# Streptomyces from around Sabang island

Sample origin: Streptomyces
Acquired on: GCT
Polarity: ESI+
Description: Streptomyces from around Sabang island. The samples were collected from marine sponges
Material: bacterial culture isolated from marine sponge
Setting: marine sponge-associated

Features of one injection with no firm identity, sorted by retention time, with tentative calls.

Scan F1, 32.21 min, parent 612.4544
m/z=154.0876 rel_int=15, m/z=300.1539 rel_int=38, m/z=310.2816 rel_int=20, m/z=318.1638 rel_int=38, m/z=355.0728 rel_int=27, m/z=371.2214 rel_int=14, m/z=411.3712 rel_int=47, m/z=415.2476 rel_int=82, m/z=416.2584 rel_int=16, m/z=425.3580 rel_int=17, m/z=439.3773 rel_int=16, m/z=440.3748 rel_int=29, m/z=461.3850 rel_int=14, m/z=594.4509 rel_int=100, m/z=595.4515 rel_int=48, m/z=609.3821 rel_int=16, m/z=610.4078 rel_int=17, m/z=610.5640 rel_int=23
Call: By mass alone: 154.0876 C8H12NO2+.

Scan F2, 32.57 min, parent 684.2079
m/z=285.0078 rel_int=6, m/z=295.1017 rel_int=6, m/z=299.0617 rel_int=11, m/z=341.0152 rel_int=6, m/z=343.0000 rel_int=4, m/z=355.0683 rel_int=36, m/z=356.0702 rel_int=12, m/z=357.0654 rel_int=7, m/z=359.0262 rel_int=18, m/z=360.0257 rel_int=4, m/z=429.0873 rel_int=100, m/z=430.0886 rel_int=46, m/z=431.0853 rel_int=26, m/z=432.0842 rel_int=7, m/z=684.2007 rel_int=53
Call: Reads as siloxane background ion. Confidence 0.95.

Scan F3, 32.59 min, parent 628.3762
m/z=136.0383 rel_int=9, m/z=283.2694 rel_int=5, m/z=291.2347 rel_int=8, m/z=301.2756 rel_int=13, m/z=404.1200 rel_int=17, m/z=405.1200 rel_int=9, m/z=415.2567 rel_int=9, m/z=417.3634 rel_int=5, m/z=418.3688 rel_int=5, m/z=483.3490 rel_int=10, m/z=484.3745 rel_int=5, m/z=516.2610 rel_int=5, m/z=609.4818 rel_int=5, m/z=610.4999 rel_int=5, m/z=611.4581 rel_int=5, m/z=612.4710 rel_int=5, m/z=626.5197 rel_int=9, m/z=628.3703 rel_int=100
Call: Unknown.

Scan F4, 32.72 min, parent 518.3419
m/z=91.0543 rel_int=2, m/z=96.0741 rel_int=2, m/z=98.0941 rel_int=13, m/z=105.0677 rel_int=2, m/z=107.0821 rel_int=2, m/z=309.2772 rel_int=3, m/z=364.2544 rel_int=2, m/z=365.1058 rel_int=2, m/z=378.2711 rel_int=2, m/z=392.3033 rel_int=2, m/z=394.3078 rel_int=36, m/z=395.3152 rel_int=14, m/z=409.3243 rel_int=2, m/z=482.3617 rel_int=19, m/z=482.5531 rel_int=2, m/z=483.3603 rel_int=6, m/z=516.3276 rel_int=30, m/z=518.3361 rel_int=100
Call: Neutral losses: HCl to 482.3617. By mass alone: 91.0543 C7H7+.

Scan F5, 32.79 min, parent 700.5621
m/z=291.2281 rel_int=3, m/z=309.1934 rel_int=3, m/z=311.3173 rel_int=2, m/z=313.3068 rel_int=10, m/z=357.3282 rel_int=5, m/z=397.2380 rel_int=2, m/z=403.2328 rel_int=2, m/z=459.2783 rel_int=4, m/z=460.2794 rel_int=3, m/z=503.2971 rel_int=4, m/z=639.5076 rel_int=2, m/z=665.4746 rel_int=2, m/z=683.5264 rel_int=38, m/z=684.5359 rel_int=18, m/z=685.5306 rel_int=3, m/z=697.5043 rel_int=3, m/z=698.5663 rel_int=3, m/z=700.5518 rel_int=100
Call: Ion formula probably C36H78NO11+. This scan alone may not settle the call.

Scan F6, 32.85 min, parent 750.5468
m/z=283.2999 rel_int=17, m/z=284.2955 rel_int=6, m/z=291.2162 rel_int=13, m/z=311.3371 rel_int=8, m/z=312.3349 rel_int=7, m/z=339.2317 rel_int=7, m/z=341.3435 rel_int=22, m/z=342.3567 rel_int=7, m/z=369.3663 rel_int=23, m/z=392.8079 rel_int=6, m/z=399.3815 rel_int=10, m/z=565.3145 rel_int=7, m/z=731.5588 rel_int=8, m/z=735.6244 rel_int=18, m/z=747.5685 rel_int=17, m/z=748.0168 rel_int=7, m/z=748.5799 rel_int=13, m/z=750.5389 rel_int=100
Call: Tentatively the lipid PE 38:4 (C43H78NO8P, [M+H-H2O]+).

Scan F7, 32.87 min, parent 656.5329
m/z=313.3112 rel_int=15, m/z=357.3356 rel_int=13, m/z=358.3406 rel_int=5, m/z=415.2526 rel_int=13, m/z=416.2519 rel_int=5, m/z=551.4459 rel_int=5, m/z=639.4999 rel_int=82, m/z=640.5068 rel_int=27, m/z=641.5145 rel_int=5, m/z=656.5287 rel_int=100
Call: Ion formula probably C34H74NO10+.

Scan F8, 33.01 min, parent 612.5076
m/z=313.3045 rel_int=17, m/z=314.3156 rel_int=5, m/z=327.2002 rel_int=6 ann=C14H31O8+, m/z=357.3329 rel_int=15, m/z=371.2277 rel_int=25 ann=C16H35O9+, m/z=372.2252 rel_int=6 ann=C15H34NO9+, m/z=551.4487 rel_int=5, m/z=595.4756 rel_int=100 ann=C32H67O9+ (NH3 lost), m/z=596.4781 rel_int=40, m/z=597.4727 rel_int=7, m/z=612.5035 rel_int=65 ann=C32H70NO9+ precursor
Call: Ion formula probably C32H70NO9+. Likely class: Organooxygen compounds. Confidence 0.81.
